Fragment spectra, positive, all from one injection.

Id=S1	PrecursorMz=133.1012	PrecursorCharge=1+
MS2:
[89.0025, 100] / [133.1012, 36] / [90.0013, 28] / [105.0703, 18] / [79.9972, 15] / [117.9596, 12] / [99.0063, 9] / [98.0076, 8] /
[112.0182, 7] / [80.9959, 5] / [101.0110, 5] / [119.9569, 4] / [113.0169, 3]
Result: Ion formula C10H13+; adduct and structure open. Some main peaks are unassigned, so the spectrum may be mixed. Retention 690 s.

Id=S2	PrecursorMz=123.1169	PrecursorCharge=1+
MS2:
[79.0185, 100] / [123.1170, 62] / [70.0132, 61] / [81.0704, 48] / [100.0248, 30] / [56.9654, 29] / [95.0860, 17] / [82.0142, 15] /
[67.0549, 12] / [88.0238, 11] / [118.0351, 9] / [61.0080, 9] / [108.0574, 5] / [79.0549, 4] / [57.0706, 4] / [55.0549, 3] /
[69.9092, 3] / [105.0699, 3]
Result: Tentative composition C9H15+. Some main peaks are unassigned, so the spectrum may be mixed. Retention 697 s.

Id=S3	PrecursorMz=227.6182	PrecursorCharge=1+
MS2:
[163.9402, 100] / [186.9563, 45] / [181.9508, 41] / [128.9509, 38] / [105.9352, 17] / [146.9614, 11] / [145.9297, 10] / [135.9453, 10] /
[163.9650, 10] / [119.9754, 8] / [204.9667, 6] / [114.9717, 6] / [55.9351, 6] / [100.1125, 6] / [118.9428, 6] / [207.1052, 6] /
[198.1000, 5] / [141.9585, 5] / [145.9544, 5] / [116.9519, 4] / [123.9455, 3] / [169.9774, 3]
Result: Likely inorganic or metal-containing ion. Confidence 0.80. Retention 699 s.

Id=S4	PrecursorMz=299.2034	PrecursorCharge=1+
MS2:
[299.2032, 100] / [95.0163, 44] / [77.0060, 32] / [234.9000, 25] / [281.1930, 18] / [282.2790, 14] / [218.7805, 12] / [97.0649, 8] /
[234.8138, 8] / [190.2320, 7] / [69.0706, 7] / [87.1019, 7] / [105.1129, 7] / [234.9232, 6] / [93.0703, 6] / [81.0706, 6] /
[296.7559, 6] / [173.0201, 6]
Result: Neutral losses: H2O to 281.1930. Small ions: 97.0649 C6H9O+, 93.0703 C7H9+, 81.0706 C6H9+, 69.0706 C5H9+. Formula: undetermined. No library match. Retention 702 s.

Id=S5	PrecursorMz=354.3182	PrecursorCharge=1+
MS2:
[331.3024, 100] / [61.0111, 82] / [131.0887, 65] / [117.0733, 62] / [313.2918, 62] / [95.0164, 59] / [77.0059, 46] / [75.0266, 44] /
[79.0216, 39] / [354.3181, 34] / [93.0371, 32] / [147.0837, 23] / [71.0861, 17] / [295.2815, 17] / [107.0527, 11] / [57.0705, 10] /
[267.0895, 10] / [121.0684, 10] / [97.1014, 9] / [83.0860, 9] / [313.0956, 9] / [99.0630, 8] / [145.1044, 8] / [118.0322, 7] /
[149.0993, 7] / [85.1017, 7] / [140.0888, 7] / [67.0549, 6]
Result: Small ions: 97.1014 C7H13+, 85.1017 C6H13+, 83.0860 C6H11+, 71.0861 C5H11+, 67.0549 C5H7+, 57.0705 C4H9+. Formula: undetermined. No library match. Retention 706 s.

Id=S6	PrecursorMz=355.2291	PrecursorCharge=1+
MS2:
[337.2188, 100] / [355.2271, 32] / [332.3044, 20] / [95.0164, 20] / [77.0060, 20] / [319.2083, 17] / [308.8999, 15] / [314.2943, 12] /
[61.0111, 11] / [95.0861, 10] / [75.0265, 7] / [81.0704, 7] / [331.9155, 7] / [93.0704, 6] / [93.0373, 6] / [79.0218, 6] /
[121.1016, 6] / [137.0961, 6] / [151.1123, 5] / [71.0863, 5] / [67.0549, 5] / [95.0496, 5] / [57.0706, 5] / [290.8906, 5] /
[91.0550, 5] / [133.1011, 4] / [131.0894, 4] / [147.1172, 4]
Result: Neutral losses: H2O to 337.2188, 2 H2O to 319.2083. Small ions: 151.1123 C10H15O+, 121.1016 C9H13+, 95.0861 C7H11+, 95.0496 C6H7O+, 93.0704 C7H9+, 81.0704 C6H9+, 71.0863 C5H11+, 67.0549 C5H7+, 57.0706 C4H9+. Formula: undetermined. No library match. Retention 707 s.

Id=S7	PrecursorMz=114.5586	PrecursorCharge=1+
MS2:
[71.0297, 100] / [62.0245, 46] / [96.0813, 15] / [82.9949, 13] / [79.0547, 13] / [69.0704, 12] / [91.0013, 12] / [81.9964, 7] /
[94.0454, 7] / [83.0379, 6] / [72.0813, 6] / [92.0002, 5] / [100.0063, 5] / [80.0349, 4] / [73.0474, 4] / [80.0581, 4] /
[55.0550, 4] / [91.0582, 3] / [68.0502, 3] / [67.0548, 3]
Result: Formula: undetermined. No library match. Retention 708 s.

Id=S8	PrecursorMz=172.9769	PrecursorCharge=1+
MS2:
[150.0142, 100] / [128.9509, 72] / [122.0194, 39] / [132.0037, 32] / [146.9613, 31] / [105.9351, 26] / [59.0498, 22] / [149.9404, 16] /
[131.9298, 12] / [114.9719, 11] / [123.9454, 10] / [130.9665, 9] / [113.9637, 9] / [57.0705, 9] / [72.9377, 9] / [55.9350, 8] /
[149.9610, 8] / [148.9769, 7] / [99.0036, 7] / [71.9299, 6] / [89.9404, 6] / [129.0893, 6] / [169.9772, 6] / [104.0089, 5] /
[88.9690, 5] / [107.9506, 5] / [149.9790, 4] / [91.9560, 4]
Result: Likely inorganic or metal-containing ion. Confidence 0.80. Retention 709 s.

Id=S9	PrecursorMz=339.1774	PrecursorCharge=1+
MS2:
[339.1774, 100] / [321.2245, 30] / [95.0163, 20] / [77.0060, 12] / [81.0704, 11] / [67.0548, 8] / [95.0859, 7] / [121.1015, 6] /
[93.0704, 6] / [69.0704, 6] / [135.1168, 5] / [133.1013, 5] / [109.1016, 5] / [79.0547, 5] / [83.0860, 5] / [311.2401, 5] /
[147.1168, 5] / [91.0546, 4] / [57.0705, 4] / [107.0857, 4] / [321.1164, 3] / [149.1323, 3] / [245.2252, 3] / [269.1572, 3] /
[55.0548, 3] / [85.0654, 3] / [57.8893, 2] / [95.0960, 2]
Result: Small ions: 149.1323 C11H17+, 147.1168 C11H15+, 135.1168 C10H15+, 133.1013 C10H13+, 121.1015 C9H13+, 109.1016 C8H13+, 107.0857 C8H11+, 95.0859 C7H11+, 93.0704 C7H9+, 91.0546 C7H7+, 85.0654 C5H9O+, 83.0860 C6H11+, 81.0704 C6H9+, 79.0547 C6H7+, 69.0704 C5H9+, 67.0548 C5H7+, 57.0705 C4H9+, 55.0548 C4H7+. Formula: undetermined. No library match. Retention 709 s.

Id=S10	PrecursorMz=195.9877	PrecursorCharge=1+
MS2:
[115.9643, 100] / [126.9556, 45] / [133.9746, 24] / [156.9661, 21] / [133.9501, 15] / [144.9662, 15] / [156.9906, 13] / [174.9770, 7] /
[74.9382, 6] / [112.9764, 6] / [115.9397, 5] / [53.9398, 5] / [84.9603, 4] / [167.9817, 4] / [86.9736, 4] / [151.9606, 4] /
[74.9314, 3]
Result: Likely inorganic or metal-containing ion. Confidence 0.80. Retention 710 s.

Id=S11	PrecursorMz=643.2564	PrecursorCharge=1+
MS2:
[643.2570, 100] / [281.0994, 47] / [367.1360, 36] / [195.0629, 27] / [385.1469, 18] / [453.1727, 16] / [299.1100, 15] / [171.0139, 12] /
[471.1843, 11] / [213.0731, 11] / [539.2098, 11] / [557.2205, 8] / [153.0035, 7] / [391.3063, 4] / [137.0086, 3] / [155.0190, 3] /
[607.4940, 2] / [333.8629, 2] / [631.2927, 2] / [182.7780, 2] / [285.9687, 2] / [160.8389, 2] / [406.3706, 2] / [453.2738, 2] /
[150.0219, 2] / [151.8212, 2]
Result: [M+Na]+ of C28H44O15, probably CC(O)CC(=O)OC(C)CC(=O)OC(C)CC(=O)OC(C)CC(=O)OC(C)CC(=O)OC(C)CC(=O)OC(C)CC(=O)O. Class: Carboxylic acids and derivatives. Confidence 0.78. Retention 714 s.
Candidates for C28H44O15 [M+Na]+, with the chance of each: CC(O)CC(=O)OC(C)CC(=O)OC(C)CC(=O)OC(C)CC(=O)OC(C)CC(=O)OC(C)CC(=O)OC(C)CC(=O)O, p=78%; other, p=22%
Fragment ions: 643.2570 C28H44NaO15+ (precursor); 557.2205 C24H38NaO13+; 539.2098 C24H36NaO12+; 471.1843 C20H32NaO11+; 453.1727 C20H30NaO10+; 385.1469 C16H26NaO9+; 367.1360 C16H24NaO8+; 299.1100 C12H20NaO7+; 281.0994 C12H18NaO6+; 213.0731 C8H14NaO5+; 195.0629 C8H12NaO4+; 171.0139 C3H7O8+; 155.0190 C3H7O7+; 153.0035 C3H5O7+; 137.0086 C3H5O6+

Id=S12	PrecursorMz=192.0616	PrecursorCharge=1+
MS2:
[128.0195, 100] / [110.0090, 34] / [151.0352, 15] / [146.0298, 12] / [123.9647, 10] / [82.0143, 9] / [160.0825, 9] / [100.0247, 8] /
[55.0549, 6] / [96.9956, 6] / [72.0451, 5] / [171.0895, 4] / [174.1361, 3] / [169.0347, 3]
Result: Formula: undetermined. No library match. Retention 718 s.

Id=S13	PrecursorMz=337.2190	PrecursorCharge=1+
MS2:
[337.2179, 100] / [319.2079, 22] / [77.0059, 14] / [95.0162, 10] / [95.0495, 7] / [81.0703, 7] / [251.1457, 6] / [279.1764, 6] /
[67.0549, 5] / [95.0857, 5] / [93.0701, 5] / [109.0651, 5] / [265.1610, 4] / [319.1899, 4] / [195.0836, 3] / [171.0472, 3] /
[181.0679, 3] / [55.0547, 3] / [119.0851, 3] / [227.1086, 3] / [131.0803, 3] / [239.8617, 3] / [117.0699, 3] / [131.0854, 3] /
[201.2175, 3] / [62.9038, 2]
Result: Small ions: 131.0854 C10H11+, 117.0699 C9H9+, 109.0651 C7H9O+, 95.0857 C7H11+, 95.0495 C6H7O+, 93.0701 C7H9+, 81.0703 C6H9+, 67.0549 C5H7+, 55.0547 C4H7+. Formula: undetermined. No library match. Retention 721 s.

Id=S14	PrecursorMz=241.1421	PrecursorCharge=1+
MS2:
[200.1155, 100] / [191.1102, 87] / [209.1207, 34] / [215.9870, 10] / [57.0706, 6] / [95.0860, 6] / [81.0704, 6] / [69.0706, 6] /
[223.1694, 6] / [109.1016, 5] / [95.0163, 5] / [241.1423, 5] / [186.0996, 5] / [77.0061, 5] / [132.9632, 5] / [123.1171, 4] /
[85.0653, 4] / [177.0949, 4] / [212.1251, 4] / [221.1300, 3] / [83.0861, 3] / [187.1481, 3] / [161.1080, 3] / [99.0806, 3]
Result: Small ions: 109.1016 C8H13+, 95.0860 C7H11+, 81.0704 C6H9+, 69.0706 C5H9+, 57.0706 C4H9+. Formula: undetermined. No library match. Retention 722 s.

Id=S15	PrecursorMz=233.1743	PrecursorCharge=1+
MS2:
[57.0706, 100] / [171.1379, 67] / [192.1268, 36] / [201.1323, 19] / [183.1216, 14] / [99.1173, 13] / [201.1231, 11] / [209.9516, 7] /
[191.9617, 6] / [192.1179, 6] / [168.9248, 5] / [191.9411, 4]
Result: Likely formula C12H24O4 ([M+H]+, ion C12H25O4+). Confidence 0.80. Retention 723 s.
Candidates for C12H24O4 [M+H]+, with the chance of each: 2-(2-hydroxyethoxy)ethyl octanoate, CCCCCCCC(=O)OCCOCCO, p=34%; 2-(2-hydroxyethoxy)ethyl 6-methylheptanoate, CC(C)CCCCC(=O)OCCOCCO, p=18%; other, p=48%
Fragment ions: 171.1379 C10H19O2+; 99.1173 C7H15+; 57.0706 C4H9+

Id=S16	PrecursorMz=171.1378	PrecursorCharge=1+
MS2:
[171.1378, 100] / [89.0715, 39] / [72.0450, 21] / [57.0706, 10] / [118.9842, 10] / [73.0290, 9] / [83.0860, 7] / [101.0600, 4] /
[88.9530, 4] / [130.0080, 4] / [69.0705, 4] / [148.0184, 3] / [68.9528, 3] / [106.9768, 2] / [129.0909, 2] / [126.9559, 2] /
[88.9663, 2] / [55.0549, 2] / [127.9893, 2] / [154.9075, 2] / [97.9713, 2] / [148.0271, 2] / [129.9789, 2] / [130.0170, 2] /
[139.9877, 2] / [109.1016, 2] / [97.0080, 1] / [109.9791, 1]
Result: Likely formula C10H18O2 ([M+H]+, ion C10H19O2+). Retention 724 s.

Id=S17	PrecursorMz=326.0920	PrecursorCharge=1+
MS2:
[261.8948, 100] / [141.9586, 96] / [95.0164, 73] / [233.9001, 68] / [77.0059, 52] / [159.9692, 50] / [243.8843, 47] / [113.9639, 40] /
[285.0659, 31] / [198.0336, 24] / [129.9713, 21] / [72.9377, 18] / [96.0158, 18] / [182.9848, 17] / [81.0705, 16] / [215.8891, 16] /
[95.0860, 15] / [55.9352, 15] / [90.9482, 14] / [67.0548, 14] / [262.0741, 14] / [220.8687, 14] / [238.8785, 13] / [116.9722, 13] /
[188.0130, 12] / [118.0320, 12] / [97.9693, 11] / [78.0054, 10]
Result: Small ions: 95.0860 C7H11+, 81.0705 C6H9+, 67.0548 C5H7+. Formula: undetermined. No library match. Retention 724 s.

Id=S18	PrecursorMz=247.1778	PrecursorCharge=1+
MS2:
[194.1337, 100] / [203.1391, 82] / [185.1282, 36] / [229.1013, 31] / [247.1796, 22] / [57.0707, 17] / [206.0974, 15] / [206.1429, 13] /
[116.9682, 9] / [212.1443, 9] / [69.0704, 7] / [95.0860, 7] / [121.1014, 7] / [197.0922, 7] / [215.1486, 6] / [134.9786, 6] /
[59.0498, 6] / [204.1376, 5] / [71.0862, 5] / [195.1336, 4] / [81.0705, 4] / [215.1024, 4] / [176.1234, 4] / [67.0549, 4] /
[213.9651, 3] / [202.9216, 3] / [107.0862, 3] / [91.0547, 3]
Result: Ion formula C13H24N2NaO+; adduct and structure open. Another ion of the same compound would help confirm this. Some main peaks are unassigned, so the spectrum may be mixed. Retention 727 s.

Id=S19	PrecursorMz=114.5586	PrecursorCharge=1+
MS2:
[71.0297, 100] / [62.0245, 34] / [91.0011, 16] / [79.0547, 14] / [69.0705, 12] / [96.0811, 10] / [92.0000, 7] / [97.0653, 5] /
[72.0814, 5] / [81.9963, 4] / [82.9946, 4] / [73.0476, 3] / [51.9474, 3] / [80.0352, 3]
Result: Formula: undetermined. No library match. Retention 729 s.

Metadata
Mass spectrometer: Q Exactive
Run type: blank
Method: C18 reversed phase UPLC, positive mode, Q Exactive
Study: Massive Cotton pos gutcontent faeces
